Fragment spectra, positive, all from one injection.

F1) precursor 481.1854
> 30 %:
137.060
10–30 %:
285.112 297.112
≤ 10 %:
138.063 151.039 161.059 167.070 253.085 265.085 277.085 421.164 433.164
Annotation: Best ion formula, uncertain: C27H29O8+. RT 3.4 min.
Assigned peaks: 137.060: C8H9O2+; 167.070: C9H11O3+; 265.085: C17H13O3+; 285.112: C17H17O4+; 297.112: C18H17O4+; 421.164: C25H25O6+ (C2H4O2 lost)

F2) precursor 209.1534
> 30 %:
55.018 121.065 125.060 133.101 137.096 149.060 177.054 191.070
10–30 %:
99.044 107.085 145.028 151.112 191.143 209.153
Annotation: Composition C13H21O2+; not identified further. RT 3.5 min.
Assigned peaks: 55.018: C3H3O+; 99.044: C5H7O2+; 107.085: C8H11+; 121.065: C8H9O+ (C5H12O lost); 125.060: C7H9O2+ (C6H12 lost); 133.101: C10H13+ (C3H8O2 lost); 137.096: C9H13O+ (C4H8O lost); 151.112: C10H15O+ (C3H6O lost); 191.143: C13H19O+ (H2O lost); 209.153: C13H21O2+ precursor

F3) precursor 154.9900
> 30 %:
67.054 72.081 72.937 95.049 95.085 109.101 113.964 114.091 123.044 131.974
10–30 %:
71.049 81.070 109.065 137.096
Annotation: Likely iron adduct ion: FeC4H7N2O+. This scan alone may not settle the call. RT 3.5 min.

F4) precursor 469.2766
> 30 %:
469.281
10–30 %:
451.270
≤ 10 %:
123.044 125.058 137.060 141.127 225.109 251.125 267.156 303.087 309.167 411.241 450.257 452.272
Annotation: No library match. No confident formula. Low-mass fragments fit 141.127 C9H17O+, 137.060 C8H9O2+, 123.044 C7H7O2+. RT 3.5 min.

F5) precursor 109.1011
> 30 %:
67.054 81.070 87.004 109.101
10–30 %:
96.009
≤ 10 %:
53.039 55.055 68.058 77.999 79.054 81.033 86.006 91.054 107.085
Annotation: Composition C8H13+; not identified further. RT 3.5 min.

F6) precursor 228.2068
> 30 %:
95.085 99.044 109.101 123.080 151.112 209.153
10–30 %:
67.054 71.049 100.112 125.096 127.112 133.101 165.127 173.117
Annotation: Best ion formula, uncertain: C12H26N3O+. This spectrum alone may not be enough to confirm it. RT 3.5 min.
Assigned peaks: 67.054: C5H7+; 71.049: C4H7O+; 95.085: C7H11+; 100.112: C6H14N+; 109.101: C8H13+; 123.080: C8H11O+; 127.112: C8H15O+

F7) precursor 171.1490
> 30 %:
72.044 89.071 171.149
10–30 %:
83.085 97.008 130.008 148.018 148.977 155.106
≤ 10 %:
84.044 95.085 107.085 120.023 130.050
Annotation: Likely formula C9H18N2O ([M+H]+, ion C9H19N2O+). RT 3.5 min.
Assigned peaks: 72.044: C3H6NO+ (C6H13N lost); 83.085: C6H11+ (C3H8N2O lost); 84.044: C4H6NO+ (C5H13N lost); 89.071: C3H9N2O+ (C6H10 lost); 95.085: C7H11+ (C2H8N2O lost); 107.085: C8H11+ (CH8N2O lost); 171.149: C9H19N2O+ precursor

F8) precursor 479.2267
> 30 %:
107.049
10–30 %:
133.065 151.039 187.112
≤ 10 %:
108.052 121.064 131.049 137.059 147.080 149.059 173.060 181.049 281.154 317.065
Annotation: [M+H]+ of C25H34O9; a weak lead is OCC1OC(OC(CCc2ccc(O)cc2)CC(O)CCc2ccc(O)cc2)C(O)C(O)C1O or something close to it. RT 3.5 min.
Assigned peaks: 107.049: C7H7O+; 121.064: C8H9O+; 131.049: C9H7O+; 133.065: C9H9O+; 137.059: C8H9O2+; 147.080: C10H11O+; 149.059: C9H9O2+; 151.039: C8H7O3+; 173.060: C11H9O2+; 181.049: C9H9O4+; 187.112: C13H15O+; 281.154: C19H21O2+
Chance of each structure for C25H34O9 [M+H]+: OCC1OC(OC(CCc2ccc(O)cc2)CC(O)CCc2ccc(O)cc2)C(O)C(O)C1O 0.19; other 0.81

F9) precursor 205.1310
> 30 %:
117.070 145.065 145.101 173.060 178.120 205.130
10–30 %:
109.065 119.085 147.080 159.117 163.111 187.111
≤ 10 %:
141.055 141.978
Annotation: Best ion formula, uncertain: C10H18N2NaO+. This scan alone may not settle the call. Some main peaks are unassigned, so the spectrum may be mixed. RT 3.6 min.

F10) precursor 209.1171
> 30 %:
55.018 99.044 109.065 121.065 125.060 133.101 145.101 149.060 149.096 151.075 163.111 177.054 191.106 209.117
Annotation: Composition C12H17O3+; not identified further. RT 3.6 min.
Assigned peaks: 55.018: C3H3O+; 99.044: C5H7O2+; 109.065: C7H9O+; 121.065: C8H9O+ (C4H8O2 lost); 125.060: C7H9O2+ (C5H8O lost); 133.101: C10H13+ (C2H4O3 lost); 145.101: C11H13+ (CH2O2 + H2O lost); 149.060: C9H9O2+ (C3H8O lost); 149.096: C10H13O+ (C2H4O2 lost); 151.075: C9H11O2+ (C3H6O lost); 163.111: C11H15O+ (CH2O2 lost); 191.106: C12H15O2+ (H2O lost); 209.117: C12H17O3+ precursor

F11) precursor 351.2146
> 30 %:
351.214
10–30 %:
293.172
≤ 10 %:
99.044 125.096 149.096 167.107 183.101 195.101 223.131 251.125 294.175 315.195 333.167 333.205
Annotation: Composition C20H31O5+; not identified further. RT 3.6 min.

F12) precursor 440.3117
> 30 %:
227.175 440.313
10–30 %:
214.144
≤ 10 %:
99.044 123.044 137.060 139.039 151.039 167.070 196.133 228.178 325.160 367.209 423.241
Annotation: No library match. Tentative formulas, best first: C23H42N3O5+ (84% of fragment height). The first would be C23H41N3O5 as [M+H]+. Under C23H42N3O5+: fragment formulas: 227.175 C12H23N2O2+, 214.144 C11H20NO3+, 196.133 C11H18NO2+, 167.070 C9H11O3+, 151.039 C8H7O3+, 139.039 C7H7O3+, 137.060 C8H9O2+, 123.044 C7H7O2+, 99.044 C5H7O2+. RT 3.6 min.

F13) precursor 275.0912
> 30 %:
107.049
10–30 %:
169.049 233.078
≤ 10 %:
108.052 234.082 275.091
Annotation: Likely phloretin, O=C(CCc1ccc(O)cc1)c1c(O)cc(O)cc1O (C15H14O5, [M+H]+). RT 3.6 min.
Assigned peaks: 107.049: C7H7O+ hydroxybenzyl; 169.049: C8H9O4+ (piece *CC(=O)c1c(O)cc(O)cc1O); 275.091: C15H15O5+ precursor
Chance of each structure for C15H14O5 [M+H]+: phloretin, O=C(CCc1ccc(O)cc1)c1c(O)cc(O)cc1O 0.90; other 0.10

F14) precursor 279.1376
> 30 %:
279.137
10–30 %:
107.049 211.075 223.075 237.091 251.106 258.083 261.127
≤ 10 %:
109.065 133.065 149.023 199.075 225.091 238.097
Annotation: Composition C19H19O2+; not identified further. This scan alone may not settle the call. RT 3.6 min.
Assigned peaks: 107.049: C7H7O+; 109.065: C7H9O+; 133.065: C9H9O+; 199.075: C13H11O2+ (C6H8 lost); 211.075: C14H11O2+ (C5H8 lost); 223.075: C15H11O2+ (C4H8 lost); 225.091: C15H13O2+ (C4H6 lost); 237.091: C16H13O2+ (C3H6 lost); 251.106: C17H15O2+ (C2H4 lost); 261.127: C19H17O+ (H2O lost); 279.137: C19H19O2+ precursor

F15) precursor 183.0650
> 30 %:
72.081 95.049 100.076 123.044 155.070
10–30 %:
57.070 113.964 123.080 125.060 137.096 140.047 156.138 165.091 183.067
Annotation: [M+H]+ of C9H10O4; a weak lead is Syringaldehyde, COc1cc(C=O)cc(OC)c1O or something close to it. RT 3.6 min.
Assigned peaks: 95.049: C6H7O+ (C3H4O3 lost); 123.044: C7H7O2+ (C2H4O2 lost); 125.060: C7H9O2+ (C2H2O2 lost); 140.047: C7H8O3+•; 155.070: C8H11O3+ (CO lost); 183.067: C9H11O4+ precursor
Chance of each structure for C9H10O4 [M+H]+: Syringaldehyde, COc1cc(C=O)cc(OC)c1O 0.32; other 0.68

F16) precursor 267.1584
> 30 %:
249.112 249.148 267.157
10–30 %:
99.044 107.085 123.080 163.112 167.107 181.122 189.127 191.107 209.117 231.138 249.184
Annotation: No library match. No confident formula. Precursor loses H2O to 249.148, 2 H2O to 231.138. Low-mass fragments fit 167.107 C10H15O2+, 163.112 C11H15O+, 123.080 C8H11O+, 107.085 C8H11+, 99.044 C5H7O2+. RT 3.7 min.

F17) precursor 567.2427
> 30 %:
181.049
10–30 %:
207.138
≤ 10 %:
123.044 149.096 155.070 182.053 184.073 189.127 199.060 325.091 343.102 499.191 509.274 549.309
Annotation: Best ion formula, uncertain: C28H39O12+. RT 3.7 min.
Assigned peaks: 149.096: C10H13O+; 155.070: C8H11O3+; 181.049: C9H9O4+; 189.127: C13H17O+; 199.060: C9H11O5+; 207.138: C13H19O2+; 325.091: C15H17O8+; 343.102: C15H19O9+

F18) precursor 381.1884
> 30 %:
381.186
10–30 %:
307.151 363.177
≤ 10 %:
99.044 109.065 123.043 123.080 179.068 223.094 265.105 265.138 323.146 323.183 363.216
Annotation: Best ion formula, uncertain: C18H30NaO7+. RT 3.7 min.
Assigned peaks: 99.044: C5H7O2+; 109.065: C7H9O+; 123.080: C8H11O+; 179.068: C8H12NaO3+; 223.094: C10H16NaO4+; 265.105: C12H18NaO5+; 307.151: C15H24NaO5+ (C3H6O2 lost); 323.146: C15H24NaO6+ (C3H6O lost); 323.183: C16H28NaO5+ (C2H2O2 lost); 363.177: C18H28NaO6+ (H2O lost); 381.186: C18H30NaO7+ precursor

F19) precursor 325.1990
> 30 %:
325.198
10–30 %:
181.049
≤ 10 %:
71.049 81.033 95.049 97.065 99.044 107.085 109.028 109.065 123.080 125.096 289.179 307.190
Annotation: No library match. No confident formula. Low-mass fragments fit 123.080 C8H11O+, 109.065 C7H9O+, 109.028 C6H5O2+, 107.085 C8H11+, 99.044 C5H7O2+, 97.065 C6H9O+, 95.049 C6H7O+, 81.033 C5H5O+, 71.049 C4H7O+. RT 3.7 min.

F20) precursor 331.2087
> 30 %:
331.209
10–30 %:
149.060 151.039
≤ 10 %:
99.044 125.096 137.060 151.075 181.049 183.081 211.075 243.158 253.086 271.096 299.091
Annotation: Composition C15H32NaO6+; not identified further. Another ion of the same compound would help confirm this. RT 3.7 min.

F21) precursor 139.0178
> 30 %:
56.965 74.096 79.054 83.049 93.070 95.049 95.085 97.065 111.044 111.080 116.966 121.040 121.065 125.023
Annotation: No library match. No confident formula. RT 3.7 min.

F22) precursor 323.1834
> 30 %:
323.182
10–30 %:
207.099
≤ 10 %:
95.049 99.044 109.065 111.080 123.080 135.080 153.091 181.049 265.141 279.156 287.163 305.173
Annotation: Best ion formula, uncertain: C16H28NaO5+. Another ion of the same compound would help confirm this. RT 3.7 min.
Assigned peaks: 95.049: C6H7O+; 99.044: C5H7O2+; 109.065: C7H9O+; 111.080: C7H11O+; 123.080: C8H11O+; 135.080: C9H11O+; 153.091: C9H13O2+; 207.099: C10H16NaO3+; 265.141: C13H22NaO4+ (C3H6O lost); 279.156: C14H24NaO4+ (C2H4O lost); 323.182: C16H28NaO5+ precursor

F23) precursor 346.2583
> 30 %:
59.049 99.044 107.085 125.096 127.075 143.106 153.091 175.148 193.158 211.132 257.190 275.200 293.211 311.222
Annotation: Likely formula C18H32O5 ([M+NH4]+, ion C18H36NO5+). RT 3.8 min.
Assigned peaks: 59.049: C3H7O+; 99.044: C5H7O2+; 107.085: C8H11+; 127.075: C7H11O2+; 143.106: C8H15O2+; 153.091: C9H13O2+; 175.148: C13H19+; 257.190: C18H25O+ (H11NO4 lost); 275.200: C18H27O2+ (H9NO3 lost); 293.211: C18H29O3+ (2 H2O + NH3 lost); 311.222: C18H31O4+ (H2O + NH3 lost)

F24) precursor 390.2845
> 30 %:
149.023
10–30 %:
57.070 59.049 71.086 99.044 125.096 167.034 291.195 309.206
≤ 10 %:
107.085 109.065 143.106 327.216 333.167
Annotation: Composition C20H40NO6+; not identified further. This scan alone may not settle the call. RT 3.8 min.
Assigned peaks: 57.070: C4H9+; 59.049: C3H7O+; 71.086: C5H11+; 99.044: C5H7O2+; 107.085: C8H11+; 109.065: C7H9O+; 143.106: C8H15O2+; 149.023: C8H5O3+; 167.034: C8H7O4+; 291.195: C18H27O3+ (C2H13NO3 lost); 309.206: C18H29O4+ (C2H11NO2 lost); 327.216: C18H31O5+ (C2H9NO lost)

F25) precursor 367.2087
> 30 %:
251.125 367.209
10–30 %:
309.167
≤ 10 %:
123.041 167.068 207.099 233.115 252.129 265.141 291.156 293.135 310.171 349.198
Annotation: Likely formula C18H32O6 ([M+Na]+, ion C18H32NaO6+). RT 3.8 min.
Assigned peaks: 251.125: C12H20NaO4+; 265.141: C13H22NaO4+; 291.156: C15H24NaO4+ (C3H8O2 lost); 293.135: C14H22NaO5+ (C4H10O lost); 309.167: C15H26NaO5+ (C3H6O lost); 349.198: C18H30NaO5+ (H2O lost); 367.209: C18H32NaO6+ precursor

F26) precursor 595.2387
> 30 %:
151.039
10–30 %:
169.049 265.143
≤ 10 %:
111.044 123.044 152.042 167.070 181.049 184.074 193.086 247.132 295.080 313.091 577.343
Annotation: Likely formula C29H38O13 ([M+H]+, ion C29H39O13+). RT 3.8 min.
Assigned peaks: 151.039: C8H7O3+; 169.049: C8H9O4+; 181.049: C9H9O4+; 193.086: C11H13O3+; 247.132: C15H19O3+; 265.143: C15H21O4+; 295.080: C14H15O7+; 313.091: C14H17O8+
Chance of each structure for C29H38O13 [M+H]+: COc1cc(C(=O)OCC2OC(OC3CC4(C)COC(C)(C3)C4(O)C=CC(C)=CC(=O)O)C(O)C(O)C2O)ccc1O 0.43; other 0.57

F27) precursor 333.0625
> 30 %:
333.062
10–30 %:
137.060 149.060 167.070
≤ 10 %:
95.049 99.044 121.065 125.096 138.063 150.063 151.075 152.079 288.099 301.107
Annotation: Likely Sulfadimethoxine, COc1cc(NS(=O)(=O)c2ccc(N)cc2)nc(OC)n1 (C12H14N4O4S, [M+Na]+). Another ion of the same compound would help confirm this. RT 3.8 min.
Assigned peaks: 95.049: C6H7O+; 99.044: C5H7O2+; 121.065: C8H9O+; 137.060: C8H9O2+; 149.060: C9H9O2+; 151.075: C9H11O2+; 167.070: C9H11O3+; 333.062: C12H14N4NaO4S+ precursor

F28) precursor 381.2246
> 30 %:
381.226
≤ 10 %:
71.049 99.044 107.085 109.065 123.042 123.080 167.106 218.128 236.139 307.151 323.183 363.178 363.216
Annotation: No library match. No confident formula. Low-mass fragments fit 123.080 C8H11O+, 109.065 C7H9O+, 107.085 C8H11+, 99.044 C5H7O2+, 71.049 C4H7O+. RT 3.8 min.

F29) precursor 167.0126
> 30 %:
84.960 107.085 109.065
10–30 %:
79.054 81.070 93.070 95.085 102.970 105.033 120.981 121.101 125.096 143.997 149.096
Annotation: Likely calcium adduct ion: CaC5H7N2O2+. RT 3.8 min.

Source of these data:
Source given for the study: built environment
Acquired on: Q Exactive
Method: C18 positive ESI Q Exactive Plus
Material: plastic surface swab
Extract: 50% ethanol
Setting: office building
Surface location: couch
Title: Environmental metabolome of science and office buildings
